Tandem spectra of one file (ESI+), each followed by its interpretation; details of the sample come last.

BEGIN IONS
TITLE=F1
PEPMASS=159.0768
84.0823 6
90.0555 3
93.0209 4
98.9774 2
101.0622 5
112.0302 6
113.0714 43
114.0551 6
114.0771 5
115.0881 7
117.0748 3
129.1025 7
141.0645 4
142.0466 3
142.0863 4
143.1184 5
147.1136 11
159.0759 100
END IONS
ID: Ion formula C6H11N2O3+; adduct and structure open. A better scan would help confirm this. Observed at 19 s.

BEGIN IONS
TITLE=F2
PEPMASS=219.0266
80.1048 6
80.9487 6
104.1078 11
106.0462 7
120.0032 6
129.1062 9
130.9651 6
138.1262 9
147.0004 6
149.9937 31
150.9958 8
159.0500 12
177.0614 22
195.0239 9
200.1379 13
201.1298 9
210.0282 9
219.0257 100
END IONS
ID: Reads as inorganic or metal-containing ion. A better scan would help confirm this. Estimated probability 0.78. Observed at 17 s.

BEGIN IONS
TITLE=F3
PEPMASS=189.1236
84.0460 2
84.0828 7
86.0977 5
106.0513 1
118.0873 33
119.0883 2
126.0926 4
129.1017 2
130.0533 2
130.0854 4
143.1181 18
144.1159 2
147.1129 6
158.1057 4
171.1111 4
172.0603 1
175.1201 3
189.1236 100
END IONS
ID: Likely formula C8H16N2O3 ([M+H]+, ion C8H17N2O3+). A better scan would help confirm this. Estimated probability 0.79. Observed at 24 s.
Assigned peaks: 86.0977 C5H12N+; 118.0873 C5H12NO2+ (C3H5NO lost); 126.0926 C7H12NO+ (CH5NO2 lost); 143.1181 C7H15N2O+ (CH2O2 lost); 147.1129 C6H15N2O2+ (C2H2O lost); 189.1236 C8H17N2O3+ (precursor)

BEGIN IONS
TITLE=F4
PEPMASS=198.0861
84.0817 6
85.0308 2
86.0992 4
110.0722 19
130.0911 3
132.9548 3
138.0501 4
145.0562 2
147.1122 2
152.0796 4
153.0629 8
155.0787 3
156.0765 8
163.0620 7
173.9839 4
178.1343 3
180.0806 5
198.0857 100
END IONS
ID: Precursor loses C2H2O to 156.0765. Observed at 19 s.

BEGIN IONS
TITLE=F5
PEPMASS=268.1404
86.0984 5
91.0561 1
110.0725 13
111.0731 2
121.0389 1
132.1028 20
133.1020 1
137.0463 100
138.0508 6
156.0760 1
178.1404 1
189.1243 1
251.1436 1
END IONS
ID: Candidate ion formulas, none certain: C11H18N5O3+ (67% of fragment height). By mass alone: 137.0463 C5H5N4O+, 132.1028 C6H14NO2+. Observed at 29 s.

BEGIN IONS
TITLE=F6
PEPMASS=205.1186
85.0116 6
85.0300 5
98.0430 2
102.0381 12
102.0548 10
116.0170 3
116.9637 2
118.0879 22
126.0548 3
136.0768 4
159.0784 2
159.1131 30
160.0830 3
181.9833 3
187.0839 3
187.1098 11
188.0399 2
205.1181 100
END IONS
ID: Likely formula C8H16N2O4 ([M+H]+, ion C8H17N2O4+). Observed at 27 s.

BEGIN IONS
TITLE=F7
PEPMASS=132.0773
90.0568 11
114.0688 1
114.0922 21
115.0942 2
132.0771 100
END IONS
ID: Tentative composition C4H10N3O2+. A better scan would help confirm this. Observed at 20 s.

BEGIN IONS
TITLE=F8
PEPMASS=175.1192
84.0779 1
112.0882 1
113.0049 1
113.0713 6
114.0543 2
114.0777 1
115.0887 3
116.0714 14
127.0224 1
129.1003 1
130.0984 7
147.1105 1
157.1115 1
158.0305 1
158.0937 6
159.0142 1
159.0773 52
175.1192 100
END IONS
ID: Ion formula C6H15N4O2+; adduct and structure open. Observed at 17 s.

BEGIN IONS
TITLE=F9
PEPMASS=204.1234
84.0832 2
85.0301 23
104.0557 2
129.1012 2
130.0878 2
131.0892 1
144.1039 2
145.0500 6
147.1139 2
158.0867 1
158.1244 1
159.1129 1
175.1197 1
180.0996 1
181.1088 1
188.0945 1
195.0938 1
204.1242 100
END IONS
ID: Ion formula C9H18NO4+; adduct and structure open. Observed at 22 s.

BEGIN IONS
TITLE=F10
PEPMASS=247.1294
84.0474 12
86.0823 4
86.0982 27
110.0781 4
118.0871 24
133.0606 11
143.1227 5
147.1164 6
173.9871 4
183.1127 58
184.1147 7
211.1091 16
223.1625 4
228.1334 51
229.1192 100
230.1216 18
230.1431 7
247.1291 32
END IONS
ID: Ion formula C10H19N2O5+; adduct and structure open. Likely class: Carboxylic acids and derivatives. A better scan would help confirm this. Estimated probability 0.96. Observed at 30 s.
Assigned peaks: 118.0871 C5H12NO2+; 133.0606 C4H9N2O3+; 183.1127 C9H15N2O2+ (CH2O2 + H2O lost); 211.1091 C10H15N2O3+ (2 H2O lost); 229.1192 C10H17N2O4+ (H2O lost); 247.1291 C10H19N2O5+ (precursor)

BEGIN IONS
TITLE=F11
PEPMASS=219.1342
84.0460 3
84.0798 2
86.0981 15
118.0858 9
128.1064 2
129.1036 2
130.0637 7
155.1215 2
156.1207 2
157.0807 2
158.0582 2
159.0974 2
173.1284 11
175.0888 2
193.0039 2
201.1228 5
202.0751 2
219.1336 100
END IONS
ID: Tentative composition C9H19N2O4+. Observed at 29 s.

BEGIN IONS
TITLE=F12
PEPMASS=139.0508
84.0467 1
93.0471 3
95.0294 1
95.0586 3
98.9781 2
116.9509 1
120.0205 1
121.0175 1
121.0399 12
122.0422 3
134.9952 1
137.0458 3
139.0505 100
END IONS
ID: Ion formula C6H7N2O2+; adduct and structure open. A better scan would help confirm this. Observed at 27 s.

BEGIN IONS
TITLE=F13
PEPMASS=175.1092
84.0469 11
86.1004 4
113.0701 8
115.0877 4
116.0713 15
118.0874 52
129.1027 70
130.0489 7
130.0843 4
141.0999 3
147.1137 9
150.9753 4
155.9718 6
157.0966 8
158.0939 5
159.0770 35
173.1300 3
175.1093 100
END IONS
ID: Precursor loses CO to 147.1137, C3H9NO2 to 84.0469. By mass alone: 159.0770 C6H11N2O3+, 147.1137 C6H15N2O2+, 129.1027 C6H13N2O+, 116.0713 C5H10NO2+. Observed at 27 s.

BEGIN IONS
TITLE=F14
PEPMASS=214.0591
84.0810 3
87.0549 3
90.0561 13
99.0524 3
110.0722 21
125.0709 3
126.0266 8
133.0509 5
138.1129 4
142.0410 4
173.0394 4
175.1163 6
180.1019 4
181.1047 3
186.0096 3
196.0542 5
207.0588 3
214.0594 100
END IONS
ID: Tentative composition C6H13KN3O3+. Another ion of the same compound would help confirm this. Observed at 18 s.

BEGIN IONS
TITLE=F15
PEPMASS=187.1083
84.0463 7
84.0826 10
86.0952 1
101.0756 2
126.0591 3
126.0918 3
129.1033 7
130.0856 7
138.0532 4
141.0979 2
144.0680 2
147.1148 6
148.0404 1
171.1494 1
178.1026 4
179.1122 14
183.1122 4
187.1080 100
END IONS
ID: Tentative composition C8H15N2O3+. A better scan would help confirm this. Observed at 20 s.

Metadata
Sample origin: Mus musculus
Acquired on: maXis
Run details: method: reverse phase C18, ESI positive, maXis Impact HD; genotype: wild type; antibiotics: none; extract: ethanol-water (9:1); time: 11 months; health: NASH, obesity, HCC; material: feces; treatment: high-fat diet; strain: C57Bl/6
Dataset: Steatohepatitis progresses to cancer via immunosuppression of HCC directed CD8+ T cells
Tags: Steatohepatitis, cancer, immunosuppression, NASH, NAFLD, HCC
